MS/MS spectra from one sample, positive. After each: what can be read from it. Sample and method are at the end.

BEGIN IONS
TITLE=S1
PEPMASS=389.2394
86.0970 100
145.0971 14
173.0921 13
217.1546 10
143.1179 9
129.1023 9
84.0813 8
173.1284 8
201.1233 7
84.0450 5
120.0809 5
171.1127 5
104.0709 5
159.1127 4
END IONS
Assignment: C17H33N4O6+; most likely C17H32N4O6 as [M+H]+. No structure assigned. Estimated probability 0.79. Elutes at 3.1 min.
Peaks: 84.0450 C4H6NO+; 84.0813 C5H10N+; 86.0970 C5H12N+; 104.0709 C4H10NO2+; 145.0971 C6H13N2O2+; 159.1127 C7H15N2O2+; 171.1127 C8H15N2O2+; 173.0921 C7H13N2O3+; 173.1284 C8H17N2O2+; 201.1233 C9H17N2O3+; 217.1546 C10H21N2O3+

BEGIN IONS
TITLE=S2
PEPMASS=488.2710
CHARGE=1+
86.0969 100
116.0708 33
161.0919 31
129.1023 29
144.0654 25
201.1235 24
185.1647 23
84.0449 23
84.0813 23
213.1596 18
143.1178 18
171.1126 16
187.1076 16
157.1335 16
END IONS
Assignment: Best ion formula, uncertain: C21H38N5O8+. This spectrum alone may not be enough to confirm it. Estimated probability 0.61. Elutes at 3.1 min.
Peaks: 84.0449 C4H6NO+; 84.0813 C5H10N+; 86.0969 C5H12N+; 116.0708 C5H10NO2+; 144.0654 C6H10NO3+; 157.1335 C8H17N2O+; 161.0919 C6H13N2O3+; 171.1126 C8H15N2O2+; 185.1647 C10H21N2O+; 187.1076 C8H15N2O3+; 201.1235 C9H17N2O3+; 213.1596 C11H21N2O2+

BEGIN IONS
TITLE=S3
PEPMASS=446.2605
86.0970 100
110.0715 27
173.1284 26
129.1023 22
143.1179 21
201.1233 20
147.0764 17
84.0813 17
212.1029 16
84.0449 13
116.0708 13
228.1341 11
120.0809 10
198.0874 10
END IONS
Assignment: By mass alone: 173.1284 C8H17N2O2+, 147.0764 C5H11N2O3+, 116.0708 C5H10NO2+, 110.0715 C5H8N3+. Elutes at 3.2 min.

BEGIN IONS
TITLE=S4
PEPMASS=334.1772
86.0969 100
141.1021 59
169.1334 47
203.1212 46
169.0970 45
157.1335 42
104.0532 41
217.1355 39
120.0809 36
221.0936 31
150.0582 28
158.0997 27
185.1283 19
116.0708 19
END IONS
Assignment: By mass alone: 169.1334 C9H17N2O+, 169.0970 C8H13N2O2+, 157.1335 C8H17N2O+, 141.1021 C7H13N2O+, 116.0708 C5H10NO2+. Elutes at 3.2 min.

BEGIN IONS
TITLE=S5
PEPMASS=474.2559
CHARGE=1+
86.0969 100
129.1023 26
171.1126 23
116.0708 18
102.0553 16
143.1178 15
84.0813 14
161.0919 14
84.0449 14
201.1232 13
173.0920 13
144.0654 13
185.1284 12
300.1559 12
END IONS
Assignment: Best ion formula, uncertain: C20H36N5O8+. This spectrum alone may not be enough to confirm it. Estimated probability 0.54. Elutes at 3.2 min.
Peaks: 84.0449 C4H6NO+; 84.0813 C5H10N+; 86.0969 C5H12N+; 102.0553 C4H8NO2+; 116.0708 C5H10NO2+; 144.0654 C6H10NO3+; 161.0919 C6H13N2O3+; 171.1126 C8H15N2O2+; 173.0920 C7H13N2O3+; 185.1284 C9H17N2O2+; 201.1232 C9H17N2O3+; 300.1559 C13H22N3O5+

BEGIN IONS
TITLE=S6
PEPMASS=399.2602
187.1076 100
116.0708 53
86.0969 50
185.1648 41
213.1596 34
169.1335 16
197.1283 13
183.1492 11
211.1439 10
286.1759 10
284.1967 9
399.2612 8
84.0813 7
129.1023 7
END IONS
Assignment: Tentatively CCC(C)C(N)C(=O)NC(C)C(=O)NC(C(=O)N1CCCC1C(=O)O)C(C)C or a related isomer (C19H34N4O5, [M+H]+). Class: Polypeptides. Estimated probability 0.51. Elutes at 3.2 min.
Peaks: 84.0813 C5H10N+; 86.0969 C5H12N+; 116.0708 C5H10NO2+; 169.1335 C9H17N2O+; 183.1492 C10H19N2O+; 185.1648 C10H21N2O+; 187.1076 C8H15N2O3+; 197.1283 C10H17N2O2+; 211.1439 C11H19N2O2+; 213.1596 C11H21N2O2+; 284.1967 C14H26N3O3+; 286.1759 C13H24N3O4+; 399.2612 precursor

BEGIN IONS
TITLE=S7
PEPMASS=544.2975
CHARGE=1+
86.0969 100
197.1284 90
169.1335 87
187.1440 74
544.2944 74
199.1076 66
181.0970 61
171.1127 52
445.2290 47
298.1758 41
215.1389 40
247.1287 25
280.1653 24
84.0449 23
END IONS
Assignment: Tentatively CC(C)CC(NC(=O)C(NC(=O)C1CCCN1C(=O)C(N)C(C)C)C(C)O)C(=O)NC(CC(=O)O)C(=O)O or a related isomer (C24H41N5O9, [M+H]+). Estimated probability 0.52. Elutes at 3.3 min.
Candidates for C24H41N5O9 [M+H]+, with the chance of each: CC(C)CC(NC(=O)C(NC(=O)C1CCCN1C(=O)C(N)C(C)C)C(C)O)C(=O)NC(CC(=O)O)C(=O)O, p=0.41; none of these, p=0.59
Peaks: 84.0449 C4H6NO+; 86.0969 C5H12N+; 169.1335 C9H17N2O+; 171.1127 C8H15N2O2+; 181.0970 C9H13N2O2+; 187.1440 C9H19N2O2+; 197.1284 C10H17N2O2+; 199.1076 C9H15N2O3+; 215.1389 C10H19N2O3+; 247.1287 C10H19N2O5+; 280.1653 C14H22N3O3+; 298.1758 C14H24N3O4+; 445.2290 C19H33N4O8+ loss of C5H9NO; 544.2944 precursor

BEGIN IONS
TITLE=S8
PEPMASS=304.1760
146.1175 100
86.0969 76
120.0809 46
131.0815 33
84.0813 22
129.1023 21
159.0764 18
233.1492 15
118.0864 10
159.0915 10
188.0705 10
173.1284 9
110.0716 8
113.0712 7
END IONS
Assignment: By mass alone: 173.1284 C8H17N2O2+, 159.0915 C10H11N2+, 146.1175 C7H16NO2+, 131.0815 C5H11N2O2+, 118.0864 C5H12NO2+, 113.0712 C5H9N2O+, 110.0716 C5H8N3+. Elutes at 3.3 min.

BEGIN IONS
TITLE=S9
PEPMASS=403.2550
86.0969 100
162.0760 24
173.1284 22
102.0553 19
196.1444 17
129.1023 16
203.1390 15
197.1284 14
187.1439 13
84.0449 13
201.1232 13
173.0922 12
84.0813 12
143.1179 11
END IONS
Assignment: Best ion formula, uncertain: C18H35N4O6+. Estimated probability 0.60. Elutes at 3.3 min.
Peaks: 84.0449 C4H6NO+; 84.0813 C5H10N+; 86.0969 C5H12N+; 102.0553 C4H8NO2+; 162.0760 C6H12NO4+; 173.0922 C7H13N2O3+; 173.1284 C8H17N2O2+; 187.1439 C9H19N2O2+; 196.1444 C10H18N3O+; 197.1284 C10H17N2O2+; 201.1232 C9H17N2O3+; 203.1390 C9H19N2O3+

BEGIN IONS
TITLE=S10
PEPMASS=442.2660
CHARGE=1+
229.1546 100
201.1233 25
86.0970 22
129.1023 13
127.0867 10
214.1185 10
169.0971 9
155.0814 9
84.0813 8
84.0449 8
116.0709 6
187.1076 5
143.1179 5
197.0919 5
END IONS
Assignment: By mass alone: 169.0971 C8H13N2O2+, 155.0814 C7H11N2O2+, 127.0867 C6H11N2O+, 116.0709 C5H10NO2+. Formula candidates: C20H36N5O6+ 0.24. Elutes at 3.3 min.

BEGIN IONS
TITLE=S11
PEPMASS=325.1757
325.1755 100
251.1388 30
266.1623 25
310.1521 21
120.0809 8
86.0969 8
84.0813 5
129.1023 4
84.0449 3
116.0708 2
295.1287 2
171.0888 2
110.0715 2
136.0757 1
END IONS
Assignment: By mass alone: 116.0708 C5H10NO2+, 110.0715 C5H8N3+. Formula candidates: C16H25N2O5+ 0.35. Elutes at 3.3 min.

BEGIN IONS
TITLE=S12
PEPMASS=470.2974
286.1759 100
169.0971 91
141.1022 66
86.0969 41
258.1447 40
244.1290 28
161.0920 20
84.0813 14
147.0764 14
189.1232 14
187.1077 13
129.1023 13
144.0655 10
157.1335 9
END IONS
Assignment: C22H40N5O6+; most likely C22H39N5O6 as [M+H]+. No structure assigned. Estimated probability 0.78. Elutes at 3.3 min.
Peaks: 84.0813 C5H10N+; 86.0969 C5H12N+; 141.1022 C7H13N2O+; 144.0655 C6H10NO3+; 147.0764 C5H11N2O3+; 157.1335 C8H17N2O+; 161.0920 C6H13N2O3+; 169.0971 C8H13N2O2+; 187.1077 C8H15N2O3+; 189.1232 C8H17N2O3+; 244.1290 C10H18N3O4+; 258.1447 C11H20N3O4+; 286.1759 C13H24N3O4+

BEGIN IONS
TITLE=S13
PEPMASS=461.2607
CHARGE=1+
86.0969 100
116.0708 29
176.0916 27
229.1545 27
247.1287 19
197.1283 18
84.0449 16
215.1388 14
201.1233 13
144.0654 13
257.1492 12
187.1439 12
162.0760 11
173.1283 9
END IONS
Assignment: Best ion formula, uncertain: C20H37N4O8+. Estimated probability 0.61. Elutes at 3.3 min.
Peaks: 84.0449 C4H6NO+; 86.0969 C5H12N+; 116.0708 C5H10NO2+; 144.0654 C6H10NO3+; 162.0760 C6H12NO4+; 173.1283 C8H17N2O2+; 176.0916 C7H14NO4+; 187.1439 C9H19N2O2+; 197.1283 C10H17N2O2+; 201.1233 C9H17N2O3+; 215.1388 C10H19N2O3+; 229.1545 C11H21N2O3+; 247.1287 C10H19N2O5+; 257.1492 C12H21N2O4+

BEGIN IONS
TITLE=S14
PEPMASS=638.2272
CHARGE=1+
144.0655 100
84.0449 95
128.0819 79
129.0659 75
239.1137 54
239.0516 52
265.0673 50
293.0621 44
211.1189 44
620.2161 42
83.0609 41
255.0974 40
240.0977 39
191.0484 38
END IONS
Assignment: Mass differences fit H2O to 620.2161. By mass alone: 144.0655 C6H10NO3+, 129.0659 C5H9N2O2+, 128.0819 C5H10N3O+. Elutes at 3.4 min.

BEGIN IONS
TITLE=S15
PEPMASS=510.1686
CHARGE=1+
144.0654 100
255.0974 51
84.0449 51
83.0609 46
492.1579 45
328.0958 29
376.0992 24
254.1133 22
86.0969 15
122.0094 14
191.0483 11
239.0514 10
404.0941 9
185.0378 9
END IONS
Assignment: Mass differences fit H2O to 492.1579. By mass alone: 144.0654 C6H10NO3+. Elutes at 3.4 min.

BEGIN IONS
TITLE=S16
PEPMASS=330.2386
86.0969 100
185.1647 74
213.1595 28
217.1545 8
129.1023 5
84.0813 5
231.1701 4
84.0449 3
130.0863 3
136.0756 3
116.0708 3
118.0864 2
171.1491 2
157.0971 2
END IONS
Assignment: Tentatively Ile-Val-Val, CCC(C)C(N)C(=O)NC(C(=O)NC(C(=O)O)C(C)C)C(C)C or a related isomer (C16H31N3O4, [M+H]+). Class: Polypeptides. Estimated probability 0.52. Elutes at 3.4 min.
Candidates for C16H31N3O4 [M+H]+, with the chance of each: Ile-Val-Val, CCC(C)C(N)C(=O)NC(C(=O)NC(C(=O)O)C(C)C)C(C)C, p=0.22; Leu-Val-Val, CC(C)CC(N)C(=O)NC(C(=O)NC(C(=O)O)C(C)C)C(C)C, p=0.19; Val-Leu-Val, CC(C)CC(NC(=O)C(N)C(C)C)C(=O)NC(C(=O)O)C(C)C, p=0.03; none of these, p=0.56
Peaks: 84.0813 C5H10N+; 86.0969 C5H12N+; 185.1647 C10H21N2O+; 213.1595 C11H21N2O2+; 217.1545 C10H21N2O3+

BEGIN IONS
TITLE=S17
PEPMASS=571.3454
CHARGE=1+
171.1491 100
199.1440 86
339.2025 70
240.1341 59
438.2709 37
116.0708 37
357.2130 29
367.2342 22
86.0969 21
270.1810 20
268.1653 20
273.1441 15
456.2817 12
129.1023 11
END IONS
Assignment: C26H47N6O8+; most likely C26H46N6O8 as [M+H]+. No structure assigned. Estimated probability 0.82. Elutes at 3.4 min.
Peaks: 86.0969 C5H12N+; 116.0708 C5H10NO2+; 171.1491 C9H19N2O+; 199.1440 C10H19N2O2+; 240.1341 C11H18N3O3+; 268.1653 C13H22N3O3+; 270.1810 C13H24N3O3+; 273.1441 C12H21N2O5+; 339.2025 C16H27N4O4+; 357.2130 C16H29N4O5+; 367.2342 C18H31N4O4+; 438.2709 C21H36N5O5+; 456.2817 C21H38N5O6+

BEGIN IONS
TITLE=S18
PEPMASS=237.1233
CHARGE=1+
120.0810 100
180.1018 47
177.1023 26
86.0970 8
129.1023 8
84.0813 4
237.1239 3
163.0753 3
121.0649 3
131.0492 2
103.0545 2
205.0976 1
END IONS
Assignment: Likely methyl (2S)-2-[(2-aminoacetyl)amino]-3-phenylpropanoate, COC(=O)C(Cc1ccccc1)NC(=O)CN or a close isomer (C12H16N2O3, [M+H]+). Estimated probability 0.75. Elutes at 3.5 min.
Candidates for C12H16N2O3 [M+H]+, with the chance of each: methyl (2S)-2-[(2-aminoacetyl)amino]-3-phenylpropanoate, COC(=O)C(Cc1ccccc1)NC(=O)CN, p=0.75; none of these, p=0.25
Peaks: 84.0813 C5H10N+; 86.0970 C5H12N+; 177.1023 C10H13N2O+ loss of C2H4O2; 180.1018 C10H14NO2+ loss of C2H3NO; 237.1239 precursor

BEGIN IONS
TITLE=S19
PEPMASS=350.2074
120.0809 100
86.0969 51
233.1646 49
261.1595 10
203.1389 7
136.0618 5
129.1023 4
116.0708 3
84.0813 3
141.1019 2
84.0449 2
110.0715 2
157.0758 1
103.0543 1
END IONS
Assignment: Tentatively Phe-Ile-Ala, CCC(C)C(NC(=O)C(N)Cc1ccccc1)C(=O)NC(C)C(=O)O or a related isomer (C18H27N3O4, [M+H]+). Class: Polypeptides. Estimated probability 0.52. Elutes at 3.5 min.
Candidates for C18H27N3O4 [M+H]+, with the chance of each: Phe-Ile-Ala, CCC(C)C(NC(=O)C(N)Cc1ccccc1)C(=O)NC(C)C(=O)O, p=0.03; Leu-Phe-Ala, CC(C)CC(N)C(=O)NC(Cc1ccccc1)C(=O)NC(C)C(=O)O, p=0.03; Ile-Phe-Ala, CCC(C)C(N)C(=O)NC(Cc1ccccc1)C(=O)NC(C)C(=O)O, p=0.03; Phe-Ala-Ile, CCC(C)C(NC(=O)C(C)NC(=O)C(N)Cc1ccccc1)C(=O)O, p=0.03; none of these, p=0.88
Peaks: 86.0969 C5H12N+; 203.1389 C9H19N2O3+; 233.1646 C14H21N2O+; 261.1595 C15H21N2O2+ loss of C3H7NO2

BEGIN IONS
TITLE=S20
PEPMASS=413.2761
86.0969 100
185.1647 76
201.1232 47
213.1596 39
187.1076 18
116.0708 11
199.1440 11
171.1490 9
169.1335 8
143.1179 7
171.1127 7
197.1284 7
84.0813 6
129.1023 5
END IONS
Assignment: C20H37N4O5+; most likely C20H36N4O5 as [M+H]+. No structure assigned. Estimated probability 0.82. Elutes at 3.5 min.
Peaks: 84.0813 C5H10N+; 86.0969 C5H12N+; 116.0708 C5H10NO2+; 169.1335 C9H17N2O+; 171.1127 C8H15N2O2+; 171.1490 C9H19N2O+; 185.1647 C10H21N2O+; 187.1076 C8H15N2O3+; 197.1284 C10H17N2O2+; 199.1440 C10H19N2O2+; 201.1232 C9H17N2O3+; 213.1596 C11H21N2O2+

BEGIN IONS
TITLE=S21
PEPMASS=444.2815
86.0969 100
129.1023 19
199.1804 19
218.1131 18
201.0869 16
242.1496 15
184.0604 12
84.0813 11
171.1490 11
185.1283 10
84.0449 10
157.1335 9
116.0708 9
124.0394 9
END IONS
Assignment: Best ion formula, uncertain: C20H38N5O6+. Estimated probability 0.61. Elutes at 3.5 min.
Peaks: 84.0449 C4H6NO+; 84.0813 C5H10N+; 86.0969 C5H12N+; 116.0708 C5H10NO2+; 124.0394 C6H6NO2+; 157.1335 C8H17N2O+; 171.1490 C9H19N2O+; 184.0604 C8H10NO4+; 185.1283 C9H17N2O2+; 199.1804 C11H23N2O+; 201.0869 C8H13N2O4+; 218.1131 C8H16N3O4+; 242.1496 C11H20N3O3+

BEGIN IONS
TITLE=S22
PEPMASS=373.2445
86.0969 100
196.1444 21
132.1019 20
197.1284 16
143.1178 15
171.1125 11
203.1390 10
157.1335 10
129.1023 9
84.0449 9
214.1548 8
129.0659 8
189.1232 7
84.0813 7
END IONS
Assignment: Tentatively Gln-Leu-Ile, CCC(C)C(NC(=O)C(CC(C)C)NC(=O)C(N)CCC(N)=O)C(=O)O or a related isomer (C17H32N4O5, [M+H]+). Estimated probability 0.51. Elutes at 3.6 min.
Peaks: 84.0449 C4H6NO+; 84.0813 C5H10N+; 86.0969 C5H12N+; 129.0659 C5H9N2O2+; 132.1019 C6H14NO2+; 157.1335 C8H17N2O+; 171.1125 C8H15N2O2+; 189.1232 C8H17N2O3+; 196.1444 C10H18N3O+; 197.1284 C10H17N2O2+; 203.1390 C9H19N2O3+; 214.1548 C10H20N3O2+

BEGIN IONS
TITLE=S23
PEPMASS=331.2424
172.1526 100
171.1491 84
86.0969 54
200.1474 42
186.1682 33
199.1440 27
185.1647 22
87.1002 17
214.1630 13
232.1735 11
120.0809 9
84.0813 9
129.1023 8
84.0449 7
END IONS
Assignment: Best ion formula, uncertain: C16H32N3O4+. The selected precursor is its M+1 isotope peak. Elutes at 3.6 min.

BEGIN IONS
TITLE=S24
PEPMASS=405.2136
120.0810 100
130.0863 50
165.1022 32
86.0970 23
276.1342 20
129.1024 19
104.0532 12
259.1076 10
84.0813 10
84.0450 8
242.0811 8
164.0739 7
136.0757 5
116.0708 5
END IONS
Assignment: Best ion formula, uncertain: C20H29N4O5+. This spectrum alone may not be enough to confirm it. Estimated probability 0.58. Elutes at 3.6 min.
Candidates for C20H30N4O6 [M+H-H2O]+, with the chance of each: Glu-Lys-Phe, NCCCCC(NC(=O)C(N)CCC(=O)O)C(=O)NC(Cc1ccccc1)C(=O)O, p=0.10; none of these, p=0.90
Peaks: 84.0450 C4H6NO+; 84.0813 C5H10N+; 86.0970 C5H12N+; 116.0708 C5H10NO2+; 130.0863 C6H12NO2+; 136.0757 C8H10NO+; 165.1022 C9H13N2O+; 242.0811 C14H12NO3+; 259.1076 C14H15N2O3+; 276.1342 C14H18N3O3+

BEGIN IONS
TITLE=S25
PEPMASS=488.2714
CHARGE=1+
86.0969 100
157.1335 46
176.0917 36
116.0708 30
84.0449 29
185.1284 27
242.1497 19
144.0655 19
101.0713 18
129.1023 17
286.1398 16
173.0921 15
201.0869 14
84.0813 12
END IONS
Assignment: Best ion formula, uncertain: C21H38N5O8+. This spectrum alone may not be enough to confirm it. Estimated probability 0.70. Elutes at 3.7 min.
Peaks: 84.0449 C4H6NO+; 84.0813 C5H10N+; 86.0969 C5H12N+; 101.0713 C4H9N2O+; 116.0708 C5H10NO2+; 144.0655 C6H10NO3+; 157.1335 C8H17N2O+; 173.0921 C7H13N2O3+; 176.0917 C7H14NO4+; 185.1284 C9H17N2O2+; 201.0869 C8H13N2O4+; 242.1497 C11H20N3O3+; 286.1398 C12H20N3O5+

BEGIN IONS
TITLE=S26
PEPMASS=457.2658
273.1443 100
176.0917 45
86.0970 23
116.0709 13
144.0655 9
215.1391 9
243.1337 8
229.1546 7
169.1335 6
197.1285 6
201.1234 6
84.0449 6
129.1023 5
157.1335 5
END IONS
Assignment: By mass alone: 169.1335 C9H17N2O+, 144.0655 C6H10NO3+, 116.0709 C5H10NO2+. Formula candidates: C21H37N4O7+ 0.15. Elutes at 3.7 min.

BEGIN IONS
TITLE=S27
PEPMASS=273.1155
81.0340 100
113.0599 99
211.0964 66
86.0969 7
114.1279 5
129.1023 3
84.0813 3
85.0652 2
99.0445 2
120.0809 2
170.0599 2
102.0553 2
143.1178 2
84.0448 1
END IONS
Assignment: By mass alone: 113.0599 C6H9O2+. Elutes at 3.7 min.

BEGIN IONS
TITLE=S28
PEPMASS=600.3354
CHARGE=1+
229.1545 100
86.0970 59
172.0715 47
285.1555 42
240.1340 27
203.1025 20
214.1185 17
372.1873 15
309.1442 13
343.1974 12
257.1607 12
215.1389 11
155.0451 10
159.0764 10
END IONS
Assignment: C26H46N7O9+; most likely C26H45N7O9 as [M+H]+. No structure assigned. Estimated probability 0.82. Elutes at 3.7 min.
Peaks: 86.0970 C5H12N+; 155.0451 C6H7N2O3+; 159.0764 C6H11N2O3+; 172.0715 C6H10N3O3+; 203.1025 C8H15N2O4+; 214.1185 C9H16N3O3+; 215.1389 C10H19N2O3+; 229.1545 C11H21N2O3+; 240.1340 C11H18N3O3+; 257.1607 C11H21N4O3+; 285.1555 C12H21N4O4+; 309.1442 C15H21N2O5+; 343.1974 C15H27N4O5+; 372.1873 C15H26N5O6+

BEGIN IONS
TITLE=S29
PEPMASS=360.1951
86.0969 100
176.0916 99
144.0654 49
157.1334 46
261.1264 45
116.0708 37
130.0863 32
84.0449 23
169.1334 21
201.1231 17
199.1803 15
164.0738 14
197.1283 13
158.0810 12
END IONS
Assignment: By mass alone: 169.1334 C9H17N2O+, 158.0810 C7H12NO3+, 157.1334 C8H17N2O+, 144.0654 C6H10NO3+, 130.0863 C6H12NO2+, 116.0708 C5H10NO2+. Elutes at 3.7 min.

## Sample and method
Source given for the study: environmental samples
Acquired on: Q Exactive
Method: IODA acquisition, positive mode
Material: seawater dissolved organic matter
Project: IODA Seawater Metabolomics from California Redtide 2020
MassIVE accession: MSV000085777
